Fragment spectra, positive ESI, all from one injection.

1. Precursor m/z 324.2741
- mass=57.0708, height=0.156 = C4H9+
- mass=59.0500, height=1.000 = C3H7O+
- mass=115.1123, height=0.139 = C7H15O+
- mass=117.0916, height=0.055 = C6H13O2+
- mass=173.1542, height=0.188 = C10H21O2+ loss of C6H17NO3
- mass=307.2484, height=0.170 = C16H35O5+ loss of NH3
What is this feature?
Ion C16H38NO5+, likely [M+NH4]+ of C16H34O5; structure open. Likely class: Organooxygen compounds. Estimated probability 0.98. Observed at 2.8 min.
Structure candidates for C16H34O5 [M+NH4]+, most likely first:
  30% CCCCOCC(C)OCC(C)OCC(C)OCC(C)O
  21% 3-[3-[3-(3-butoxypropoxy)propoxy]propoxy]propan-1-ol, CCCCOCCCOCCCOCCCOCCCO
  7% 2-[2-[2-(2-butoxypropoxy)propoxy]propoxy]propan-1-ol, CCCCOC(C)COC(C)COC(C)COC(C)CO
  42% not listed

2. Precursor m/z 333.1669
- mass=57.0709, height=0.134 = C4H9+
- mass=67.0549, height=0.081 = C5H7+
- mass=69.0708, height=0.058 = C5H9+
- mass=71.0864, height=0.113 = C5H11+
- mass=81.0706, height=0.090 = C6H9+
- mass=85.1020, height=0.078 = C6H13+
- mass=88.0762, height=0.080
- mass=95.0863, height=0.090 = C7H11+
- mass=109.1018, height=0.058 = C8H13+
- mass=229.9369, height=0.067
- mass=271.2825, height=0.082
- mass=285.9619, height=0.105
- mass=315.9742, height=0.069
- mass=333.1685, height=1.000 = C17H26NaO5+ (precursor)
What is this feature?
Ion formula probably C17H26NaO5+. Estimated probability 0.65. Observed at 2.8 min.

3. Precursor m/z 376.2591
- mass=57.0708, height=0.367 = C4H9+
- mass=125.0714, height=0.033 = C6H9N2O+
- mass=126.0555, height=0.027 = C6H8NO2+
- mass=179.0530, height=0.037
- mass=180.0569, height=0.032 = C11H6N3+ loss of C10H28O3
- mass=209.1294, height=0.091 = C11H17N2O2+ loss of C10H17NO
- mass=212.0823, height=0.028
- mass=275.1760, height=0.060 = C16H23N2O2+ loss of C5H11NO
- mass=292.2026, height=0.074 = C16H26N3O2+ loss of C5H8O
- mass=293.1866, height=0.073 = C16H25N2O3+ loss of C5H9N
- mass=302.1868, height=0.152 = C17H24N3O2+ loss of C4H10O
- mass=344.1765, height=0.171
- mass=359.2001, height=0.214
- mass=376.2603, height=1.000 = C21H34N3O3+ (precursor)
What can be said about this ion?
Tentatively CC(C)(C)C(=O)Nc1cc(NC(=O)C(C)(C)C)cc(NC(=O)C(C)(C)C)c1 (C21H33N3O3, [M+H]+). Estimated probability 0.50. Observed at 2.8 min.
Structure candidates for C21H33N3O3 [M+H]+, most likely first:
  50% CC(C)(C)C(=O)Nc1cc(NC(=O)C(C)(C)C)cc(NC(=O)C(C)(C)C)c1
  7% CC(C)(C)C(=O)Nc1cccc(NC(=O)C(C)(C)C)c1NC(=O)C(C)(C)C
  5% CC(C)(C)C(=O)Nc1ccc(NC(=O)C(C)(C)C)c(NC(=O)C(C)(C)C)c1
  38% not listed

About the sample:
Species: Mus musculus
Instrument: Q Exactive Plus
Latitude and longitude as deposited: 35.19 N, 97.44 W
Material: lung tissue
Health: healthy
Method: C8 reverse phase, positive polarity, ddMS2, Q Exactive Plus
Treatment: uninfected control
Extract: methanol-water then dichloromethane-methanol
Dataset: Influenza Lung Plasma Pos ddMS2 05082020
